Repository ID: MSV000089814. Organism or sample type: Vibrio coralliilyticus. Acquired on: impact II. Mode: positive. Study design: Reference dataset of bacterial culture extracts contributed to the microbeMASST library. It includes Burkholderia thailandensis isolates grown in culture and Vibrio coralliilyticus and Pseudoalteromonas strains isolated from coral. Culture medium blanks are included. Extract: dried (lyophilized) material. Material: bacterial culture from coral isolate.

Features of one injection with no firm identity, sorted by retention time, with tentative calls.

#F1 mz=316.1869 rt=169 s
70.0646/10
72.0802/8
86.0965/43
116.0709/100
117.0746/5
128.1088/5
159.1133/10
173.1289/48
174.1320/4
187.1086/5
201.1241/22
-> Likely formula C14H25N3O5 ([M+H]+, ion C14H26N3O5+). Likely class: Carboxylic acids and derivatives. A better scan would help confirm this. (p = 0.93).
Fragment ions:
  70.0646: C4H8N+
  72.0802: C4H10N+
  86.0965: C5H12N+
  116.0709: C5H10NO2+
  159.1133: C7H15N2O2+
  173.1289: C8H17N2O2+
  187.1086: C8H15N2O3+
  201.1241: C9H17N2O3+
Possible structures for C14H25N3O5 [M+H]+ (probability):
  Ser-Ile-Pro, CCC(C)C(NC(=O)C(N)CO)C(=O)N1CCCC1C(=O)O, p=19%
  Ser-Leu-Pro, CC(C)CC(NC(=O)C(N)CO)C(=O)N1CCCC1C(=O)O, p=15%
  none of these, p=66%

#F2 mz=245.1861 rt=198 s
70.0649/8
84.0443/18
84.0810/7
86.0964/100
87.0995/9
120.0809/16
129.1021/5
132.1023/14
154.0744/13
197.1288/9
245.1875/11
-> Likely H-Ile-Leu-OH, CCC(C)C(N)C(=O)NC(CC(C)C)C(=O)O or a close isomer (C12H24N2O3, [M+H]+). Likely class: Carboxylic acids and derivatives. (p = 0.77).
Fragment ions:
  70.0649: C4H8N+
  84.0443: C4H6NO+
  84.0810: C5H10N+
  86.0964: C5H12N+
  120.0809: C8H10N+
  129.1021: C6H13N2O+
  132.1023: C6H14NO2+
  197.1288: C10H17N2O2+ (loss of C2H8O)
  245.1875: C12H25N2O3+ (precursor)
Possible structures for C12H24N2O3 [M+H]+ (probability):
  Leucylleucine, CC(C)CC(N)C(=O)NC(CC(C)C)C(=O)O, p=30%
  H-Leu-Ile-OH, CCC(C)C(NC(=O)C(N)CC(C)C)C(=O)O, p=8%
  H-Ile-Leu-OH, CCC(C)C(N)C(=O)NC(CC(C)C)C(=O)O, p=6%
  Isoleucylisoleucine, CCC(C)C(N)C(=O)NC(C(=O)O)C(C)CC, p=4%
  none of these, p=52%

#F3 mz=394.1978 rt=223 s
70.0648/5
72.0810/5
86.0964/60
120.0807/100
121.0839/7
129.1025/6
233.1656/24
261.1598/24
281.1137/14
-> Tentatively Ile-Phe-Asp, CCC(C)C(N)C(=O)NC(Cc1ccccc1)C(=O)NC(CC(=O)O)C(=O)O or a related isomer (C19H27N3O6, [M+H]+). (p = 0.52).
Fragment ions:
  70.0648: C4H8N+
  72.0810: C4H10N+
  86.0964: C5H12N+
  120.0807: C8H10N+
  129.1025: C6H13N2O+
  233.1656: C14H21N2O+
  261.1598: C15H21N2O2+
  281.1137: C13H17N2O5+
Possible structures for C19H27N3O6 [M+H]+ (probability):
  Ile-Phe-Asp, CCC(C)C(N)C(=O)NC(Cc1ccccc1)C(=O)NC(CC(=O)O)C(=O)O, p=52%
  Leu-Phe-Asp, CC(C)CC(N)C(=O)NC(Cc1ccccc1)C(=O)NC(CC(=O)O)C(=O)O, p=9%
  none of these, p=39%

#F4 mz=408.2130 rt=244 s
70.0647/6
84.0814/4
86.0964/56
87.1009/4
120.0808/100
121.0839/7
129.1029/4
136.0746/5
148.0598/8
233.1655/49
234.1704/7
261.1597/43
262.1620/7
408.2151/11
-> Likely formula C20H29N3O6 ([M+H]+, ion C20H30N3O6+). Likely class: Polypeptides. (p = 0.98).
Fragment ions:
  70.0647: C4H8N+
  84.0814: C5H10N+
  86.0964: C5H12N+
  120.0808: C8H10N+
  129.1029: C6H13N2O+
  136.0746: C8H10NO+
  148.0598: C5H10NO4+
  233.1655: C14H21N2O+
  261.1597: C15H21N2O2+
  408.2151: C20H30N3O6+ (precursor)
Possible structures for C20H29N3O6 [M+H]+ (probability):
  Leu-Phe-Glu, CC(C)CC(N)C(=O)NC(Cc1ccccc1)C(=O)NC(CCC(=O)O)C(=O)O, p=28%
  Ile-Phe-Glu, CCC(C)C(N)C(=O)NC(Cc1ccccc1)C(=O)NC(CCC(=O)O)C(=O)O, p=17%
  none of these, p=55%

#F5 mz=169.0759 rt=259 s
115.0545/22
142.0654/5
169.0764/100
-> [M+H]+ of C11H8N2; best candidate, uncertain: Norharman, c1ccc2c(c1)[nH]c1cnccc12. Likely class: Indoles and derivatives. (p = 0.54).
Fragment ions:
  115.0545: C9H7+ (loss of C2H2N2)
  142.0654: C10H8N+ (loss of HCN)
  169.0764: C11H9N2+ (precursor)
Possible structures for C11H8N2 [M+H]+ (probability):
  Norharman, c1ccc2c(c1)[nH]c1cnccc12, p=54%
  5-Carboline, c1ccc2c(c1)[nH]c1ccncc12, p=4%
  none of these, p=42%

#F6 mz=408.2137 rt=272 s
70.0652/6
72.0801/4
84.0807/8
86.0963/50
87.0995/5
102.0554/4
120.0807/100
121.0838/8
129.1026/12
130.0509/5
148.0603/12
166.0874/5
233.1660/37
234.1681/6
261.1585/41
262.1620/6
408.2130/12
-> Likely formula C20H29N3O6 ([M+H]+, ion C20H30N3O6+). Likely class: Polypeptides. (p = 0.98).
Fragment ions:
  70.0652: C4H8N+
  72.0801: C4H10N+
  84.0807: C5H10N+
  86.0963: C5H12N+
  102.0554: C4H8NO2+
  120.0807: C8H10N+
  129.1026: C6H13N2O+
  130.0509: C5H8NO3+
  148.0603: C5H10NO4+
  166.0874: C9H12NO2+
  233.1660: C14H21N2O+
  261.1585: C15H21N2O2+
  408.2130: C20H30N3O6+ (precursor)
Possible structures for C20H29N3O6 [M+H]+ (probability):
  Leu-Phe-Glu, CC(C)CC(N)C(=O)NC(Cc1ccccc1)C(=O)NC(CCC(=O)O)C(=O)O, p=28%
  Ile-Phe-Glu, CCC(C)C(N)C(=O)NC(Cc1ccccc1)C(=O)NC(CCC(=O)O)C(=O)O, p=17%
  none of these, p=55%

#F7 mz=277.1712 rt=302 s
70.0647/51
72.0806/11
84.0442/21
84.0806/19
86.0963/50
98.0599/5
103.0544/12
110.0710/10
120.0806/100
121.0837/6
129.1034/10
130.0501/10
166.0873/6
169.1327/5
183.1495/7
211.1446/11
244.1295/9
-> Tentative formulas, best first: C19H21N2+ (score 0.26, explains 50%). By mass alone: 129.1034 C6H13N2O+, 120.0806 C8H10N+, 103.0544 C8H7+, 86.0963 C5H12N+, 84.0806 C5H10N+, 84.0442 C4H6NO+, 72.0806 C4H10N+, 70.0647 C4H8N+. Often a marker: 120.0806 (phenylalanine immonium), 86.0963 (leucine or isoleucine immonium), 84.0806 (lysine or pipecolate immonium); isomers are possible.

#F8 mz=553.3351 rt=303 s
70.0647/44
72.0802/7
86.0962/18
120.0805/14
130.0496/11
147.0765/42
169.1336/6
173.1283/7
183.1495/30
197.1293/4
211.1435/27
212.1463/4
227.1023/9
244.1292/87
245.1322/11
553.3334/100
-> Tentatively CC(C)CC(N)C(=O)N1CCCC1C(=O)NC(C(=O)N1CCCC1C(=O)NC(CCC(N)=O)C(=O)O)C(C)C or a related isomer (C26H44N6O7, [M+H]+). (p = 0.54).
Fragment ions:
  70.0647: C4H8N+
  72.0802: C4H10N+
  86.0962: C5H12N+
  120.0805: C8H10N+
  130.0496: C5H8NO3+
  147.0765: C5H11N2O3+
  169.1336: C9H17N2O+
  173.1283: C8H17N2O2+
  183.1495: C10H19N2O+
  197.1293: C10H17N2O2+
  211.1435: C11H19N2O2+
  244.1292: C10H18N3O4+
  553.3334: C26H45N6O7+ (precursor)
Possible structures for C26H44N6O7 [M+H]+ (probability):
  CC(C)CC(N)C(=O)N1CCCC1C(=O)NC(C(=O)N1CCCC1C(=O)NC(CCC(N)=O)C(=O)O)C(C)C, p=54%
  none of these, p=46%

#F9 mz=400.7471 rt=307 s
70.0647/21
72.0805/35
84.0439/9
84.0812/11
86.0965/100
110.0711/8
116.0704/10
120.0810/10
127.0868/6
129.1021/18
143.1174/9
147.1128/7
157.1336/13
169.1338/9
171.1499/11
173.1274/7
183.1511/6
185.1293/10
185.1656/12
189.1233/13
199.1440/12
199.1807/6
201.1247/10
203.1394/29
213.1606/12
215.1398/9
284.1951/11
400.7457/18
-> By mass alone: 120.0810 C8H10N+, 116.0704 C5H10NO2+, 86.0965 C5H12N+, 84.0812 C5H10N+, 72.0805 C4H10N+, 70.0647 C4H8N+. Often a marker: 86.0965 (leucine or isoleucine immonium), 70.0647 (proline immonium); isomers are possible.

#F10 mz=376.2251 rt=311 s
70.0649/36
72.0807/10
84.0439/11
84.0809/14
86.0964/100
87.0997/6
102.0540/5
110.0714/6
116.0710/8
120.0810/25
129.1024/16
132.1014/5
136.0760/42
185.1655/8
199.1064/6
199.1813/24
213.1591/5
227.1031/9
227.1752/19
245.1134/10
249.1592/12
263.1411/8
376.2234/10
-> Tentatively Leu-Ile-Met, CCC(C)C(NC(=O)C(N)CC(C)C)C(=O)NC(CCSC)C(=O)O or a related isomer (C17H33N3O4S, [M+H]+). (p = 0.52).
Fragment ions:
  70.0649: C4H8N+
  72.0807: C4H10N+
  84.0439: C4H6NO+
  84.0809: C5H10N+
  86.0964: C5H12N+
  102.0540: C4H8NO2+
  110.0714: C5H8N3+
  116.0710: C5H10NO2+
  120.0810: C8H10N+
  129.1024: C6H13N2O+
  132.1014: C6H14NO2+
  136.0760: C8H10NO+
  185.1655: C10H21N2O+
  199.1064: C9H15N2O3+
  199.1813: C11H23N2O+
  213.1591: C11H21N2O2+
  227.1031: C10H15N2O4+
  227.1752: C12H23N2O2+
  249.1592: C14H21N2O2+
  263.1411: C11H23N2O3S+
  376.2234: C17H34N3O4S+ (precursor)

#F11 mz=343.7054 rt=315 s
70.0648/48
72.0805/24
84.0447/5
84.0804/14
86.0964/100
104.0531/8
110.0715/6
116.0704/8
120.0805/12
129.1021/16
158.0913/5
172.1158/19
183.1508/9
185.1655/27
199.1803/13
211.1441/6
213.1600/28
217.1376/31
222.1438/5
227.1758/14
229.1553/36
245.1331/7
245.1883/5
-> By mass alone: 120.0805 C8H10N+, 116.0704 C5H10NO2+, 86.0964 C5H12N+, 84.0804 C5H10N+, 84.0447 C4H6NO+, 72.0805 C4H10N+, 70.0648 C4H8N+. Often a marker: 86.0964 (leucine or isoleucine immonium), 70.0648 (proline immonium); isomers are possible.

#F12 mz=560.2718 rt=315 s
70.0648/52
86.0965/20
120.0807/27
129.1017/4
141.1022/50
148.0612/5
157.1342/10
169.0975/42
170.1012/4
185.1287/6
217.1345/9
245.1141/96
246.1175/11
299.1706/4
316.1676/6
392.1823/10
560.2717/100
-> Likely CC(N)C(=O)N1CCCC1C(=O)NC(Cc1ccccc1)C(=O)N1CCCC1C(=O)NC(CCC(=O)O)C(=O)O or a close isomer (C27H37N5O8, [M+H]+). (p = 0.76).
Fragment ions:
  70.0648: C4H8N+
  86.0965: C5H12N+
  120.0807: C8H10N+
  129.1017: C6H13N2O+
  141.1022: C7H13N2O+
  157.1342: C8H17N2O+
  169.0975: C8H13N2O2+
  185.1287: C9H17N2O2+
  217.1345: C13H17N2O+
  245.1141: C10H17N2O5+
  560.2717: C27H38N5O8+ (precursor)
Possible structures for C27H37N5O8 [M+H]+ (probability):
  CC(N)C(=O)N1CCCC1C(=O)NC(Cc1ccccc1)C(=O)N1CCCC1C(=O)NC(CCC(=O)O)C(=O)O, p=76%
  none of these, p=24%

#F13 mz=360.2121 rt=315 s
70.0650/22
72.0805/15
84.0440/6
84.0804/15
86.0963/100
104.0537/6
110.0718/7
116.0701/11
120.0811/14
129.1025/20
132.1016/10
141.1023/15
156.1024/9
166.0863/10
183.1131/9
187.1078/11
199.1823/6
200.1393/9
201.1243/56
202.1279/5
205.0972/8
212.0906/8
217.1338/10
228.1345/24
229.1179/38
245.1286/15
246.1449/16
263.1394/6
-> Tentatively Leu-Asp-Ile, CCC(C)C(NC(=O)C(CC(=O)O)NC(=O)C(N)CC(C)C)C(=O)O or a related isomer (C16H29N3O6, [M+H]+). (p = 0.51).
Fragment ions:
  70.0650: C4H8N+
  72.0805: C4H10N+
  84.0440: C4H6NO+
  84.0804: C5H10N+
  86.0963: C5H12N+
  110.0718: C5H8N3+
  116.0701: C5H10NO2+
  120.0811: C8H10N+
  129.1025: C6H13N2O+
  132.1016: C6H14NO2+
  141.1023: C7H13N2O+
  156.1024: C8H14NO2+
  166.0863: C9H12NO2+
  183.1131: C9H15N2O2+
  187.1078: C8H15N2O3+
  200.1393: C9H18N3O2+
  201.1243: C9H17N2O3+
  212.0906: C10H14NO4+
  217.1338: C13H17N2O+
  228.1345: C10H18N3O3+
  229.1179: C10H17N2O4+
  245.1286: C14H17N2O2+
  246.1449: C10H20N3O4+
  263.1394: C14H19N2O3+ (loss of C2H11NO3)
Possible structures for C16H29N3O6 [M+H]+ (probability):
  Ile-Asp-Ile, CCC(C)C(N)C(=O)NC(CC(=O)O)C(=O)NC(C(=O)O)C(C)CC, p=11%
  Leu-Asp-Leu, CC(C)CC(N)C(=O)NC(CC(=O)O)C(=O)NC(CC(C)C)C(=O)O, p=8%
  Leu-Asp-Ile, CCC(C)C(NC(=O)C(CC(=O)O)NC(=O)C(N)CC(C)C)C(=O)O, p=7%
  Ile-Asp-Leu, CCC(C)C(N)C(=O)NC(CC(=O)O)C(=O)NC(CC(C)C)C(=O)O, p=6%
  none of these, p=68%

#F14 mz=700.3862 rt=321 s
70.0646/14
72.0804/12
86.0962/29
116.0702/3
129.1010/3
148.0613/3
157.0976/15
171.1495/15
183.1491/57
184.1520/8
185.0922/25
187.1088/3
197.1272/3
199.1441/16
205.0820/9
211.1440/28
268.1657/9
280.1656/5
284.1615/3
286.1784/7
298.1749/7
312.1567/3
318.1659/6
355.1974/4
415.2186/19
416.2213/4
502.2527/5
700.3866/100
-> By mass alone: 116.0702 C5H10NO2+, 86.0962 C5H12N+, 72.0804 C4H10N+, 70.0646 C4H8N+. Often a marker: 86.0962 (leucine or isoleucine immonium), 70.0646 (proline immonium); isomers are possible.

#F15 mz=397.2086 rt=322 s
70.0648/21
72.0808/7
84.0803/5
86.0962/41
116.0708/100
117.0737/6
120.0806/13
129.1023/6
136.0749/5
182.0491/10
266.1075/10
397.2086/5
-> Likely formula C18H28N4O6 ([M+H]+, ion C18H29N4O6+). Likely class: Polypeptides. (p = 0.86).
Fragment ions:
  70.0648: C4H8N+
  72.0808: C4H10N+
  84.0803: C5H10N+
  86.0962: C5H12N+
  116.0708: C5H10NO2+
  120.0806: C8H10N+
  129.1023: C6H13N2O+
  136.0749: C8H10NO+
  397.2086: C18H29N4O6+ (precursor)
Possible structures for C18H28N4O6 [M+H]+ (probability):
  CC(C)CC(NC(=O)CNC(=O)C1CCC(=O)N1)C(=O)N1CCCC1C(=O)O (in silico), p=7%
  CCC(C)C(NC(=O)CNC(=O)C1CCC(=O)N1)C(=O)N1CCCC1C(=O)O (in silico), p=4%
  none of these, p=89%
